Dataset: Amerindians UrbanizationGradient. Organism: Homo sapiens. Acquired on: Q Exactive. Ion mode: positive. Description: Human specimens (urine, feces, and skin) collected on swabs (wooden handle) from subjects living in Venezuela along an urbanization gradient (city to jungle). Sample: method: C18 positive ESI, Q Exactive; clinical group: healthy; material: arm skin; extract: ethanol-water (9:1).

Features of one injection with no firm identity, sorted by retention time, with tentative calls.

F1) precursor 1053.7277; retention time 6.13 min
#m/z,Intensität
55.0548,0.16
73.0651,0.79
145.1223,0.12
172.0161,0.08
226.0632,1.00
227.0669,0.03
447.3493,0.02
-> By mass alone: 73.0651 C4H9O+, 55.0548 C4H7+. No formula scored well. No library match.

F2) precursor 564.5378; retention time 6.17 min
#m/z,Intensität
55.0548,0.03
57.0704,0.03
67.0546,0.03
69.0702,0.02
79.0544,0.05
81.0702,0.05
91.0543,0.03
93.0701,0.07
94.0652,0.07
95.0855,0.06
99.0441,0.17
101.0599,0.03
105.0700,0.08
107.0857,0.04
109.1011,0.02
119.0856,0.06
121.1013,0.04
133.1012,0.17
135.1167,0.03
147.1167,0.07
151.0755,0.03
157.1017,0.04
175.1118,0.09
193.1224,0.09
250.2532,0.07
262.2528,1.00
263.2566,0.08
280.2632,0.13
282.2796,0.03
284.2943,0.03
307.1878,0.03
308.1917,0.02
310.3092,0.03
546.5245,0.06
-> A weak lead: Cer 36:2;O2, C36H69NO3, [M+H]+.
Peak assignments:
546.5245 C36H68NO2+ (loss of H2O)
280.2632 C18H34NO+
262.2528 C18H32N+
250.2532 C17H32N+
193.1224 C12H17O2+
175.1118 C12H15O+
147.1167 C11H15+
119.0856 C9H11+
105.0700 C8H9+
99.0441 C5H7O2+
95.0855 C7H11+
94.0652 C6H8N+
93.0701 C7H9+
81.0702 C6H9+
79.0544 C6H7+

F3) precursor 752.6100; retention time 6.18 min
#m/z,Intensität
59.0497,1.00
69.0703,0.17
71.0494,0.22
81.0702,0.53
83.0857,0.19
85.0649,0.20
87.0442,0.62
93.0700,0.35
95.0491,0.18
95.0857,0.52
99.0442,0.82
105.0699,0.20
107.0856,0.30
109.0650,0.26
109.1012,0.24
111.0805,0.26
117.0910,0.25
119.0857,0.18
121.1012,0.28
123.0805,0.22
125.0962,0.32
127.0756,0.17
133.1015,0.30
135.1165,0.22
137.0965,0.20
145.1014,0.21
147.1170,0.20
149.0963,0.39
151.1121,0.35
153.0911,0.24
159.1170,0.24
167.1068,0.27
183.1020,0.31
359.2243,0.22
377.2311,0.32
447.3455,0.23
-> By mass alone: 159.1170 C12H15+, 151.1121 C10H15O+, 149.0963 C10H13O+, 147.1170 C11H15+, 145.1014 C11H13+, 137.0965 C9H13O+, 135.1165 C10H15+, 127.0756 C7H11O2+, 119.0857 C9H11+, 109.1012 C8H13+, 109.0650 C7H9O+, 107.0856 C8H11+, 105.0699 C8H9+, 99.0442 C5H7O2+, 95.0857 C7H11+, 93.0700 C7H9+, 87.0442 C4H7O2+, 83.0857 C6H11+, 81.0702 C6H9+, 71.0494 C4H7O+, 69.0703 C5H9+, 59.0497 C3H7O+. No formula scored well. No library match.
